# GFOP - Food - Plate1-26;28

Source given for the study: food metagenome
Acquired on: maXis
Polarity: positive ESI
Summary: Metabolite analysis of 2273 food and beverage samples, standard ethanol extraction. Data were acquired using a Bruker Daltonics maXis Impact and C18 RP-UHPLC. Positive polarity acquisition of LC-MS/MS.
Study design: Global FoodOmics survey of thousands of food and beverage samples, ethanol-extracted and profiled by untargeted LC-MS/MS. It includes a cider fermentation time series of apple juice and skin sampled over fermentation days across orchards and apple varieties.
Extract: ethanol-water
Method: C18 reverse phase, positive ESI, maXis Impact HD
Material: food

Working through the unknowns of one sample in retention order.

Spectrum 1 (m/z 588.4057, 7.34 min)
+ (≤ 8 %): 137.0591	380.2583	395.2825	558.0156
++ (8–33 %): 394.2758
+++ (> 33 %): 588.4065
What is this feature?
Ion formula probably C30H55N5NaO5+. Another ion of the same compound would help confirm this.
Annotated peaks: 137.0591 C8H9O2+; 380.2583 C23H35NNaO2+; 394.2758 C18H37N5NaO3+; 395.2825 C23H39O5+; 588.4065 C30H55N5NaO5+ precursor

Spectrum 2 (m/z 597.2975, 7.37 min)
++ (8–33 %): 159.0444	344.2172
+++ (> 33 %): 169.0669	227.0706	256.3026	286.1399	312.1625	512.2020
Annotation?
C36H41N2O6+; most likely C36H40N2O6 as [M+H]+. No structure assigned. A better scan would help confirm this.
Ranked candidates for C36H40N2O6 [M+H]+: O=C(C1C=CC(C=Cc2ccc3c(c2)OCO3)C(C=Cc2ccc3c(c2)OCO3)C1C(=O)N1CCCCC1)N1CCCCC1: 0.07; Pipercyclobutanamide B, O=C(C=CC1C(C=CC=Cc2ccc3c(c2)OCO3)C(C(=O)N2CCCCC2)C1c1ccc2c(c1)OCO2)N1CCCCC1: 0.04; O=C(C=CC1C(C=Cc2ccc3c(c2)OCO3)C(C=Cc2ccc3c(c2)OCO3)C1C(=O)N1CCCCC1)N1CCCCC1: 0.04; O=C(C=CC1C(C=Cc2ccc3c(c2)OCO3)C(C=CC(=O)N2CCCCC2)C1c1ccc2c(c1)OCO2)N1CCCCC1 (in silico): 0.03; not listed: 0.82
Annotated peaks: 159.0444 C10H7O2+; 227.0706 C14H11O3+; 512.2020 C31H30NO6+ (loss of C5H11N)

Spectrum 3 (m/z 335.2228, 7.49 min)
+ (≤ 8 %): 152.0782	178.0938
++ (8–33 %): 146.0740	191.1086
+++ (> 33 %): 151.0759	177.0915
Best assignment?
C20H31O4+; most likely C20H32O5 as [M+H-H2O]+. No structure assigned. A better scan would help confirm this.
Ranked candidates for C20H32O5 [M+H-H2O]+: CCCCCC(CC(O)CCc1ccc(OC)c(OC)c1)OC(C)=O: 0.25; CCCCCC(O)CC(CCc1ccc(OC)c(OC)c1)OC(C)=O: 0.16; not listed: 0.59
Annotated peaks: 151.0759 C9H11O2+; 177.0915 C11H13O2+

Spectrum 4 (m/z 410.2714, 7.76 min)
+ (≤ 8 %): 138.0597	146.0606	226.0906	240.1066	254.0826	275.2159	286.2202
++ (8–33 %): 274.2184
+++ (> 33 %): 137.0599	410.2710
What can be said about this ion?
Candidate ion formulas, none certain: C23H40NO3S+ (92% of fragment height). If right, neutral C23H39NO3S, [M+H]+. Under C23H40NO3S+: peaks explained: 286.2202 C16H32NOS+, 254.0826 C12H16NO3S+, 240.1066 C12H18NO2S+, 226.0906 C11H16NO2S+, 146.0606 C9H8NO+, 138.0597 C4H12NO2S+, 137.0599 C8H9O2+.

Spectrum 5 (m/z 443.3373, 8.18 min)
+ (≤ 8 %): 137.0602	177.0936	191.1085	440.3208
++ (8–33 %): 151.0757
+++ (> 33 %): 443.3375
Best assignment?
C23H48NaO6+; most likely C23H48O6 as [M+Na]+. No structure assigned. Another ion of the same compound would help confirm this.
Annotated peaks: 137.0602 C8H9O2+; 151.0757 C9H11O2+; 443.3375 C23H48NaO6+ precursor

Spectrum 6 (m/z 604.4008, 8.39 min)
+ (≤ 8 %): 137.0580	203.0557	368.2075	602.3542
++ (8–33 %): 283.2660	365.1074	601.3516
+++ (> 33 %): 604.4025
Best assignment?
Ion formula probably C31H59NO8P+. A better scan would help confirm this.

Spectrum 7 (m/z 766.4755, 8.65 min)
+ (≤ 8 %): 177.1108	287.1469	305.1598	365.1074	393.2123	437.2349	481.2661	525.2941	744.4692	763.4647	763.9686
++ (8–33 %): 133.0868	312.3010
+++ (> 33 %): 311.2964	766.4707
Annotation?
Ion formula probably C38H75KNNaO8P+. Another ion of the same compound would help confirm this.
Annotated peaks: 311.2964 C20H39O2+; 766.4707 C38H75KNNaO8P+ precursor

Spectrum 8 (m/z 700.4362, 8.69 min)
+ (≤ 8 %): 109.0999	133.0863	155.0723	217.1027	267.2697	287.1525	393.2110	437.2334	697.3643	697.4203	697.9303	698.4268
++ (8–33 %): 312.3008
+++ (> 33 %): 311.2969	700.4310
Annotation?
A weak lead: PC 27:1, C35H68NO8P, [M+K]+. Another ion of the same compound would help confirm this.
Annotated peaks: 267.2697 C18H35O+; 311.2969 C20H39O2+

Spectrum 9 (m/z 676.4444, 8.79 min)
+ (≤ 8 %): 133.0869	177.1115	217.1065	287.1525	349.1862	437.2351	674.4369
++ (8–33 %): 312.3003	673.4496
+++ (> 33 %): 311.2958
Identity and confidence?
Ion formula probably C33H67KNO10+. Another ion of the same compound would help confirm this.
Annotated peaks: 133.0869 C6H13O3+; 311.2958 C20H39O2+; 349.1862 C16H29O8+

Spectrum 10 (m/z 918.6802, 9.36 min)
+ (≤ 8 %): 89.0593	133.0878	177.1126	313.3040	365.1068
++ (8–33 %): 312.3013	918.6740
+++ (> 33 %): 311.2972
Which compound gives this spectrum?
Tentatively CCCCCCCCCCCCCCCCCC(=O)OCCOCCOCCOCCOCCOCCOCCOCCOCCOCCOCCOCCOCCOCCO or a related isomer (C46H92O16, [M+NH4]+). Class: Fatty Acyls.
Ranked candidates for C46H92O16 [M+NH4]+: CCCCCCCCCCCCCCCCCC(=O)OCCOCCOCCOCCOCCOCCOCCOCCOCCOCCOCCOCCOCCOCCO: 0.69; not listed: 0.31
Annotated peaks: 177.1126 C8H17O4+; 311.2972 C20H39O2+; 365.1068 C14H21O11+; 918.6740 C46H96NO16+ precursor

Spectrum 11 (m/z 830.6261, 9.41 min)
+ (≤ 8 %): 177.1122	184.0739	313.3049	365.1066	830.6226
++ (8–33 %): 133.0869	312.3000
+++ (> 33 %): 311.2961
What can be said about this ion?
Likely CCCCCCCCCCCCCCCCCC(=O)OCCOCCOCCOCCOCCOCCOCCOCCOCCOCCOCCOCCO or a close isomer (C42H84O14, [M+NH4]+). Class: Fatty Acyls.
Ranked candidates for C42H84O14 [M+NH4]+: CCCCCCCCCCCCCCCCCC(=O)OCCOCCOCCOCCOCCOCCOCCOCCOCCOCCOCCOCCO: 0.72; not listed: 0.28
Annotated peaks: 133.0869 C6H13O3+; 177.1122 C8H17O4+; 184.0739 C12H10NO+; 311.2961 C20H39O2+; 830.6226 C42H88NO14+ precursor

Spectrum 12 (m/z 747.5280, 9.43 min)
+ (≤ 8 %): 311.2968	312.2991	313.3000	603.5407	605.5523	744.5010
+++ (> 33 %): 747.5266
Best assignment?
C38H76NaO12+; most likely C38H76O12 as [M+Na]+. No structure assigned.
Ranked candidates for C38H76O12 [M+Na]+: CCCCCCCCCCCCCCCCCC(=O)OCCOCCOCCOCCOCCOCCOCCOCCOCCOCCO: 0.41; not listed: 0.59
Annotated peaks: 311.2968 C20H39O2+; 747.5266 C38H76NaO12+ precursor

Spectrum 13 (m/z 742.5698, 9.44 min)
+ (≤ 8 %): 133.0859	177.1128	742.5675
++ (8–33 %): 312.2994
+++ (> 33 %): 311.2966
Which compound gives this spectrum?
Tentatively CCCCCCCCCCCCCCCCCC(=O)OCCOCCOCCOCCOCCOCCOCCOCCOCCOCCO or a related isomer (C38H76O12, [M+NH4]+).
Ranked candidates for C38H76O12 [M+NH4]+: CCCCCCCCCCCCCCCCCC(=O)OCCOCCOCCOCCOCCOCCOCCOCCOCCOCCO: 0.69; not listed: 0.31
Annotated peaks: 133.0859 C6H13O3+; 311.2966 C20H39O2+; 742.5675 C38H80NO12+ precursor

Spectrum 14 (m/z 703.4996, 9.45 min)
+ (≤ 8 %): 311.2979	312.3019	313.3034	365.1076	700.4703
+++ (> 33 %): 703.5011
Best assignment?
Ion formula probably C36H72NaO11+. Another ion of the same compound would help confirm this.

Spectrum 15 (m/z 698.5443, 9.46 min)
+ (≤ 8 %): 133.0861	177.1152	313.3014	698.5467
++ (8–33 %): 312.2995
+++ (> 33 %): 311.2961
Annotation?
Likely CCCCCCCCCCCCCCCCCC(=O)OCCOCCOCCOCCOCCOCCOCCOCCOCCO or a close isomer (C36H72O11, [M+NH4]+). Class: Fatty Acyls.
Ranked candidates for C36H72O11 [M+NH4]+: CCCCCCCCCCCCCCCCCC(=O)OCCOCCOCCOCCOCCOCCOCCOCCOCCO: 0.70; not listed: 0.30
Annotated peaks: 311.2961 C20H39O2+; 698.5467 C36H76NO11+ precursor

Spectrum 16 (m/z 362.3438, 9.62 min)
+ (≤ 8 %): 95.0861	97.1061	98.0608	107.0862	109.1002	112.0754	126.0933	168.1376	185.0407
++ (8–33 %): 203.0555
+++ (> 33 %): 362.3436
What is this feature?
Ion formula probably C24H44NO+. A better scan would help confirm this.
Annotated peaks: 95.0861 C7H11+; 98.0608 C5H8NO+; 107.0862 C8H11+; 109.1002 C8H13+; 112.0754 C6H10NO+; 168.1376 C10H18NO+; 362.3436 C24H44NO+ precursor

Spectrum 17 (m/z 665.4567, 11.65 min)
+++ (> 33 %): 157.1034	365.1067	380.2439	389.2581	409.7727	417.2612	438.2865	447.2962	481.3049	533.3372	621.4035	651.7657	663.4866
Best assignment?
Ion formula probably C42H64O4P+. What was isolated is the M+2 isotope of that ion.
